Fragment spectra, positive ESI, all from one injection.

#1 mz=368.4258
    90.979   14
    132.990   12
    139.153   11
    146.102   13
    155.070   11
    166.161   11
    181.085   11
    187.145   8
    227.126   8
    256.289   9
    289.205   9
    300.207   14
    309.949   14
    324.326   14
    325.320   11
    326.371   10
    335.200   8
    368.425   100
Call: Best ion formula, uncertain: C25H54N+. This scan alone may not settle the call. Much of the strong signal is not assigned to this ion. RT 11.6 min.

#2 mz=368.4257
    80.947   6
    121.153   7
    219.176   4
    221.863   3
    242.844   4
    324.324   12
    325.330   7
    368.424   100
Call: Best ion formula, uncertain: C25H54N+. RT 13.1 min.

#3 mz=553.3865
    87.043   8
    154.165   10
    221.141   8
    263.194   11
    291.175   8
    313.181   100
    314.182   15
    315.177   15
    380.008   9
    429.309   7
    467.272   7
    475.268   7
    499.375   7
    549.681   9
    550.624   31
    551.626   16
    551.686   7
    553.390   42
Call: Tentatively vitamin e succinate, Cc1c(C)c2c(c(C)c1OC(=O)CCC(=O)O)CCC(C)(CCCC(C)CCCC(C)CCCC(C)C)O2 or a related isomer (C33H54O5, [M+Na]+). Class: Prenol lipids. RT 10.9 min.
Peaks:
87.043 C4H7O2+
291.175 C21H23O+
313.181 C20H25O3+
553.390 C33H54NaO5+ (precursor)
Possible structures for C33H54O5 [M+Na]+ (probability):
vitamin e succinate, Cc1c(C)c2c(c(C)c1OC(=O)CCC(=O)O)CCC(C)(CCCC(C)CCCC(C)CCCC(C)C)O2: 0.62
other: 0.38

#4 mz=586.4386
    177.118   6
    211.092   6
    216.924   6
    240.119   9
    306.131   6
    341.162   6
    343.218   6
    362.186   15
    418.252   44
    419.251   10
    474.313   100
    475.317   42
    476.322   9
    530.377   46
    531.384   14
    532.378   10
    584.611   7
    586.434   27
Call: Best ion formula, uncertain: C38H56N3O2+. This scan alone may not settle the call. RT 11.7 min.
Peaks:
343.218 C24H27N2+
362.186 C22H24N3O2+
418.252 C26H32N3O2+ loss of C12H24
474.313 C30H40N3O2+ loss of C8H16
530.377 C34H48N3O2+ loss of C4H8
586.434 C38H56N3O2+ (precursor)

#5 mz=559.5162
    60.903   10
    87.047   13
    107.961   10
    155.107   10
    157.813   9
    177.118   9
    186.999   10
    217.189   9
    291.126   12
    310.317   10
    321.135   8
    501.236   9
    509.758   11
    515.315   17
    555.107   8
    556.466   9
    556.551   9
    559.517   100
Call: Best ion formula, uncertain: C34H68N2NaO2+. Another ion of the same compound would help confirm this. RT 11.0 min.

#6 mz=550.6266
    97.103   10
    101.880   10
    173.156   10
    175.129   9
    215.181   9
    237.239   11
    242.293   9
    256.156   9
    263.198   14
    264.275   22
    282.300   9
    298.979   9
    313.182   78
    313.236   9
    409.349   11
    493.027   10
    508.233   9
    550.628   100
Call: Best ion formula, uncertain: C38H80N+. This scan alone may not settle the call. Much of the strong signal is not assigned to this ion. RT 11.0 min.

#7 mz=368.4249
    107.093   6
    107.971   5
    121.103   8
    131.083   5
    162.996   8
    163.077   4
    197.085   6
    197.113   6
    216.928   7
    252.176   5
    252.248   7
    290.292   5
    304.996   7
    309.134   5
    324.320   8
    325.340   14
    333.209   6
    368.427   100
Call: Best ion formula, uncertain: C25H54N+. This scan alone may not settle the call. RT 12.6 min.

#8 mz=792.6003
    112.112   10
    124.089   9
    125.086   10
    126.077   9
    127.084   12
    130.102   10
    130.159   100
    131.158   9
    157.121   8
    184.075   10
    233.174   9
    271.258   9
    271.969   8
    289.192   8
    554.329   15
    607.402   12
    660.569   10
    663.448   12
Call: Low-mass fragments fit 130.159 C8H20N+, 112.112 C7H14N+. RT 12.9 min.

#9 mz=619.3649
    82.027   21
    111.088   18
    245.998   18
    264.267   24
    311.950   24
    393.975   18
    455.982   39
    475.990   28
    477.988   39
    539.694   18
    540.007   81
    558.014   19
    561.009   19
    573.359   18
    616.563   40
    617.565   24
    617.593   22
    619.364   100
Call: Losses from the precursor: CH2O2 to 573.359. RT 11.1 min.

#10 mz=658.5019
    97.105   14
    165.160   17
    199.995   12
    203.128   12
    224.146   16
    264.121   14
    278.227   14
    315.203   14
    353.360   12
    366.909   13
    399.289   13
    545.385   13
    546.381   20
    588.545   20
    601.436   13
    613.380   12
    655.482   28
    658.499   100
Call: Best ion formula, uncertain: C38H69NNaO6+. Another ion of the same compound would help confirm this. RT 11.4 min.

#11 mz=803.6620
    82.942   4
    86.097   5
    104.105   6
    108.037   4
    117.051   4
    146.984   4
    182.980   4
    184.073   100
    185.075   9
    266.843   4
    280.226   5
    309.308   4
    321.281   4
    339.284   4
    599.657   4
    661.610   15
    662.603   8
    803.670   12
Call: Likely formula C45H91N2O7P ([M+H]+, ion C45H92N2O7P+). Class: Glycerophospholipids. RT 13.2 min.
Peaks:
86.097 C5H12N+
184.073 C5H15NO4P+
280.226 C17H30NO2+
321.281 C21H37O2+
803.670 C45H92N2O7P+ (precursor)

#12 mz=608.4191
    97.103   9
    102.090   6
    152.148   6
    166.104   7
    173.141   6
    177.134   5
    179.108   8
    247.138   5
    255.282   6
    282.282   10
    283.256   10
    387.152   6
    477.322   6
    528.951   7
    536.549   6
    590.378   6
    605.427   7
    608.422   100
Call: Best ion formula, uncertain: C38H55N3NaO2+. Another ion of the same compound would help confirm this. RT 11.7 min.

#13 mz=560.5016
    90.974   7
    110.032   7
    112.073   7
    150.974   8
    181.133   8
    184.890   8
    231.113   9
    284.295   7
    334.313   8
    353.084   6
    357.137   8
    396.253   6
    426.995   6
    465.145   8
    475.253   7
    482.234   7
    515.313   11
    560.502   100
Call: Best ion formula, uncertain: C34H67NNaO3+. Another ion of the same compound would help confirm this. RT 12.5 min.

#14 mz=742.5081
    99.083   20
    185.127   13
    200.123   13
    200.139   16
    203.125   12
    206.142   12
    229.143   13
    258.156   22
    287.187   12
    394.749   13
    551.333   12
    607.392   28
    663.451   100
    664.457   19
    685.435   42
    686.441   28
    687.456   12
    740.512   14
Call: Losses from the precursor: C4H8 to 686.441. RT 13.0 min.

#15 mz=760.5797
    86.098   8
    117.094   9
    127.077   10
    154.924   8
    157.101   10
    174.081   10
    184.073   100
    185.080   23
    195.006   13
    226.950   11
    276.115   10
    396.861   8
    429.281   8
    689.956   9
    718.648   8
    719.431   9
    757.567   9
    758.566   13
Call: A weak lead: PC 34:1, C42H82NO8P, [M+H]+. RT 11.8 min.
Peaks:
127.077 C7H11O2+
157.101 C12H13+
184.073 C5H15NO4P+
185.080 C9H13O4+
195.006 C5H8O6P+

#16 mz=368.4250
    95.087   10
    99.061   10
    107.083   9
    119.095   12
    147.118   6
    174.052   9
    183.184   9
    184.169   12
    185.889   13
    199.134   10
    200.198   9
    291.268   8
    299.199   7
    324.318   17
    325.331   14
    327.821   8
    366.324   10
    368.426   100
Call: Best ion formula, uncertain: C25H54N+. This scan alone may not settle the call. RT 12.0 min.

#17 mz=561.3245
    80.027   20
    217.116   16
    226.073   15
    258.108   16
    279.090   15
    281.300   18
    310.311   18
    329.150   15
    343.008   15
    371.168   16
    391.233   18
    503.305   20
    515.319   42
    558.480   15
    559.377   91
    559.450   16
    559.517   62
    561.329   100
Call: Losses from the precursor: CH2O2 to 515.319. RT 11.2 min.

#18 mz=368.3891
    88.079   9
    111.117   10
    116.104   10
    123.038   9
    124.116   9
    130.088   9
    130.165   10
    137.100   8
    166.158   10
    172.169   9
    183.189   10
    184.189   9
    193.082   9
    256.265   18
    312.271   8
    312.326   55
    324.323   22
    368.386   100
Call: Best ion formula, uncertain: C24H50NO+. RT 11.0 min.

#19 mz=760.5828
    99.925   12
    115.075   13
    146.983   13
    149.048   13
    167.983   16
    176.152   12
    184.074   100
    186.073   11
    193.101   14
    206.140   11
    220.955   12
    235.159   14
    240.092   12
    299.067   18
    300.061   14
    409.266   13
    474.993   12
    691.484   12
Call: Probably PC 34:1, C42H82NO8P, as [M+H]+. RT 12.5 min.
Peaks:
115.075 C6H11O2+
184.074 C5H15NO4P+
193.101 C15H13+
206.140 C9H20NO4+
299.067 C13H16O6P+

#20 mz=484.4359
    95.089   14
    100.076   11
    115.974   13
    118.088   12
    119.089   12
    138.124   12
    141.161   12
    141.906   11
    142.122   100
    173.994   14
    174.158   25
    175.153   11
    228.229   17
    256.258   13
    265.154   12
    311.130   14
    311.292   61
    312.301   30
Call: Best ion formula, uncertain: C29H58NO4+. RT 11.0 min.

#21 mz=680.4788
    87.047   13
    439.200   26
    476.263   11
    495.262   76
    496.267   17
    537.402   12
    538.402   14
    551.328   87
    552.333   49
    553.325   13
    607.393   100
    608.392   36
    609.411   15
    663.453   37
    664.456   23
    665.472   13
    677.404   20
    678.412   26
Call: [M+NH4]+ of C42H63O4P, probably Tris(2,4-di-tert-butylphenyl)phosphate, CC(C)(C)c1ccc(OP(=O)(Oc2ccc(C(C)(C)C)cc2C(C)(C)C)Oc2ccc(C(C)(C)C)cc2C(C)(C)C)c(C(C)(C)C)c1. Class: Organic phosphoric acids and derivatives. RT 12.9 min.
Peaks:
439.200 C26H32O4P+
495.262 C30H40O4P+ loss of C12H27N
538.402 C31H57NO4P+ loss of C11H10
551.328 C34H48O4P+ loss of C8H19N
607.393 C38H56O4P+ loss of C4H11N
663.453 C42H64O4P+ loss of NH3
Possible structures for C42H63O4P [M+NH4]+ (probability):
Tris(2,4-di-tert-butylphenyl)phosphate, CC(C)(C)c1ccc(OP(=O)(Oc2ccc(C(C)(C)C)cc2C(C)(C)C)Oc2ccc(C(C)(C)C)cc2C(C)(C)C)c(C(C)(C)C)c1: 0.74
other: 0.26

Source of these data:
Organism listed for the study: Homo sapiens
Acquired on: maXis
Preparation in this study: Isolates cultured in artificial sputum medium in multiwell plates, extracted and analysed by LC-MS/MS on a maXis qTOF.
Material: culture
Medium: artificial sputum medium
Dataset: CF Strains ASM Media
Accession: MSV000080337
